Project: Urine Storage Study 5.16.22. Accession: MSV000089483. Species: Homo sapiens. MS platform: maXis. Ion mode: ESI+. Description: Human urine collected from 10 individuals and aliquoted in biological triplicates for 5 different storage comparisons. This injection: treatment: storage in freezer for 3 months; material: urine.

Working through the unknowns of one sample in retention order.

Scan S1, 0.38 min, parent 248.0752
84.0439/12 [C4H6NO+]  85.0277/41 [C4H5O2+]  118.0646/8  118.0857/9  130.1088/25  136.0618/14 [C5H6N5+]  146.0592/7  174.0383/100 [C5H5N5NaO+ (C3H6O2 lost)]  186.0375/9 [C6H5N5NaO+ (C2H6O2 lost)]  248.0744/35 [C8H11N5NaO3+ (precursor)].
Call: [M+Na]+ of C8H11N5O3, probably Acyclovir, Nc1nc(O)c2ncn(COCCO)c2n1. Class: Imidazopyrimidines.
Ranked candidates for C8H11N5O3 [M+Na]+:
- 0.71 Acyclovir, Nc1nc(O)c2ncn(COCCO)c2n1
- 0.04 2-[(2-amino-7H-purin-6-yl)oxymethoxy]ethanol, Nc1nc(OCOCCO)c2[nH]cnc2n1
- 0.04 2-amino-9-[ethoxy(hydroxy)methyl]-1H-purin-6-one, CCOC(O)n1cnc2c(=O)[nH]c(N)nc21
- 0.03 2-amino-7-(2-hydroxyethoxymethyl)-1H-purin-6-one, Nc1nc2ncn(COCCO)c2c(=O)[nH]1
- 0.18 something else

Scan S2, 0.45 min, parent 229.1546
70.0653/18 [C4H8N+]  85.0279/11 [C4H5O2+]  95.0130/9 [C5H3O2+]  96.0811/5 [C6H10N+]  114.0650/22  124.0745/7 [C7H10NO+]  142.0859/100 [C7H12NO2+ (C4H9NO lost)]  143.0881/7  167.0559/5  229.1544/78 [C11H21N2O3+ (precursor)].
Call: [M]+ of C11H21N2O3; best candidate, uncertain: Tmap, CC(C(=O)N1CCCC1C(=O)[O-])[N+](C)(C)C.
Ranked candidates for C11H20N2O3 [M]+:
- 0.57 Tmap, CC(C(=O)N1CCCC1C(=O)[O-])[N+](C)(C)C
- 0.43 something else

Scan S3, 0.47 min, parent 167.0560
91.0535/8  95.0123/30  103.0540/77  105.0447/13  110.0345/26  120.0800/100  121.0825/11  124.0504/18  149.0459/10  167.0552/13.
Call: The ion is C6H7N4O2+. Much of the strong signal is not assigned to this ion.

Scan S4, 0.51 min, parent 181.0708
77.0388/29  95.0484/20  105.0338/100  109.0288/8  110.0711/11 [C5H8N3+ (C2HNO2 lost)]  123.0422/9  124.0499/79 [C5H6N3O+ (C2H3NO lost)]  138.0662/24 [C6H8N3O+ (HNCO lost)]  163.0611/8 [C7H7N4O+ (H2O lost)]  181.0720/30 [C7H9N4O2+ (precursor)].
Call: C7H9N4O2+; most likely C7H8N4O2 as [M+H]+. No structure assigned.
Ranked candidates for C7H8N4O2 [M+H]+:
- 0.16 Theobromine, Cn1cnc2c1c(=O)[nH]c(=O)n2C
- 0.07 3,7-dimethyl-9H-purine-6,8-dione, Cn1cnc(=O)c2c1[nH]c(=O)n2C
- 0.05 1,7-dimethyl-9H-purine-6,8-dione, Cn1cnc2[nH]c(=O)n(C)c2c1=O
- 0.04 1,9-dimethyl-7H-purine-6,8-dione, Cn1cnc2c([nH]c(=O)n2C)c1=O
- 0.68 something else

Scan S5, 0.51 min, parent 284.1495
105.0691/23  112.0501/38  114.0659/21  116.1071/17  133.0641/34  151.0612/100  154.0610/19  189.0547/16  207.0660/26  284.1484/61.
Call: Tentative composition C14H22NO5+. This spectrum alone may not be enough to confirm it.

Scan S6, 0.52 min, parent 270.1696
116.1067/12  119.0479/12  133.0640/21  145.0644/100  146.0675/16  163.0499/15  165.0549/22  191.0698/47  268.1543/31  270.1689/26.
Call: Tentative composition C14H24NO4+.

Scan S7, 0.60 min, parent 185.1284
70.0652/4  95.0120/4  98.0598/59 [C5H8NO+ (C4H9NO lost)]  99.0621/5  109.0283/20  115.0524/3  126.0908/100 [C7H12NO+ (piece *CCCN1CCCC1=O)]  127.0951/6  143.0721/5  166.0838/7.
Call: [M+H]+ of C9H16N2O2, probably N-[3-(2-oxopyrrolidin-1-yl)propyl]acetamide, CC(=O)NCCCN1CCCC1=O. Class: Pyrrolidines.
Ranked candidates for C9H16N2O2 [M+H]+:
- 0.78 N-[3-(2-oxopyrrolidin-1-yl)propyl]acetamide, CC(=O)NCCCN1CCCC1=O
- 0.22 something else

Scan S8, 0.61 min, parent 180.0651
77.0382/30 [C6H5+]  95.0489/18 [C6H7O+ (C3H3NO2 lost)]  96.0475/3  105.0339/100 [C7H5O+ (C2H5NO2 lost)]  106.0368/7  110.0701/5  122.0583/3  124.0499/27  138.0659/17  163.0611/4.
Call: Tentative composition C9H10NO3+. This spectrum alone may not be enough to confirm it.

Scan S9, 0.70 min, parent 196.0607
65.0391/5 [C5H5+]  92.0489/27 [C6H6N+]  105.0419/4  111.0448/5  120.0438/88 [C7H6NO+ (C2H4O3 lost)]  121.0292/100  122.0327/6  133.0777/5  140.0457/20 [C7H8O3+•]  150.0877/5.
Call: C9H10NO4+; most likely C9H9NO4 as [M+H]+. No structure assigned. This scan alone may not settle the call.
Ranked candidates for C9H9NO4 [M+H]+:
- 0.06 Salicyluric acid, O=C(O)CNC(=O)c1ccccc1O
- 0.03 4-Hydroxyhippuric acid, O=C(O)CNC(=O)c1ccc(O)cc1
- 0.03 m-Hydroxyhippuric acid, O=C(O)CNC(=O)c1cccc(O)c1
- 0.88 something else

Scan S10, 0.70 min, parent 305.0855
85.0292/7  95.0127/10 [C5H3O2+]  101.0590/12 [C5H9O2+]  111.0427/7  129.0541/100 [C6H9O3+]  130.0634/20  132.1008/7  141.0193/18  145.0610/8  261.0852/7.
Call: C12H17O9+; most likely C12H16O9 as [M+H]+. No structure assigned. This scan alone may not settle the call.

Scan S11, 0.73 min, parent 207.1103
115.0523/25  117.0564/19 [C8H7N+•]  118.0644/95 [C8H8N+ (CH8NNaO2 lost)]  132.0813/23 [C9H10N+ (H6NNaO2 lost)]  142.0646/31  143.0709/43  144.0788/44 [C8H11NNa+ (CH5NO2 lost)]  146.0600/100  147.0625/18  188.0711/18.
Call: The ion is C9H16N2NaO2+. This ion alone may not settle the call.

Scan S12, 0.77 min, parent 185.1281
86.0961/5 [C5H12N+ (C4H5NO2 lost)]  98.0595/65 [C5H8NO+ (C4H9NO lost)]  99.0625/4  109.0271/8  115.0533/3  118.0632/4  125.1050/5  126.0909/100 [C7H12NO+ (piece *CCCN1CCCC1=O)]  127.0944/10  143.0730/4.
Call: [M+H]+ of C9H16N2O2, probably N-[3-(2-oxopyrrolidin-1-yl)propyl]acetamide, CC(=O)NCCCN1CCCC1=O. Class: Pyrrolidines.
Ranked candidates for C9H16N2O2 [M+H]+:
- 0.76 N-[3-(2-oxopyrrolidin-1-yl)propyl]acetamide, CC(=O)NCCCN1CCCC1=O
- 0.24 something else

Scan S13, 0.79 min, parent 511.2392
86.0967/28 [C5H12N+]  130.0490/100 [C5H8NO3+]  132.1019/38 [C6H14NO2+]  171.0654/21  201.1230/89 [C9H17N2O3+]  231.0681/92  247.1286/79 [C10H19N2O5+]  248.0962/29  265.1176/31 [C13H17N2O4+]  287.0994/47 [C12H17NO7+•].
Call: Tentative composition C23H35N4O9+.

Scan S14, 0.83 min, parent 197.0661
93.0338/7  111.0434/18  112.0397/17 [C5H6NO2+ (C2H3N3O lost)]  120.0436/17  121.0289/69  122.0342/7  133.0756/13  140.0447/100 [C5H6N3O2+ (C2H3NO lost)]  182.0439/15  197.0665/25 [C7H9N4O3+ (precursor)].
Call: [M+H]+ of C7H8N4O3; best candidate, uncertain: 1,7-dimethyluric acid, Cn1c(=O)[nH]c2[nH]c(=O)n(C)c2c1=O. Class: Imidazopyrimidines.
Ranked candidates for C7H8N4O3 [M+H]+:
- 0.60 1,7-dimethyluric acid, Cn1c(=O)[nH]c2[nH]c(=O)n(C)c2c1=O
- 0.10 1,3-dimethyluric acid, Cn1c(=O)c2[nH]c(=O)[nH]c2n(C)c1=O
- 0.03 1,9-dimethyluric acid, Cn1c(=O)[nH]c2c([nH]c(=O)n2C)c1=O
- 0.27 something else

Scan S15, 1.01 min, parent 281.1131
84.0816/8  103.0540/8 [C8H7+]  116.1060/15  119.0484/8 [C8H7O+]  120.0803/100 [C8H10N+]  133.0639/20 [C9H9O+]  145.0629/9  178.1229/63 [C11H16NO+]  189.0902/9 [C12H13O2+ (CH4N2O3 lost)]  207.0981/9.
Call: Tentative composition C13H17N2O5+. Class: Carboxylic acids and derivatives.
Ranked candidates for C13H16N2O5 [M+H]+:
- 0.21 H-phe-asp-oh, NC(Cc1ccccc1)C(=O)NC(CC(=O)O)C(=O)O
- 0.09 Asp-Phe, NC(CC(=O)O)C(=O)NC(Cc1ccccc1)C(=O)O
- 0.03 beta-aspartyl-phenylalanine, NC(CC(=O)NC(Cc1ccccc1)C(=O)O)C(=O)O
- 0.67 something else
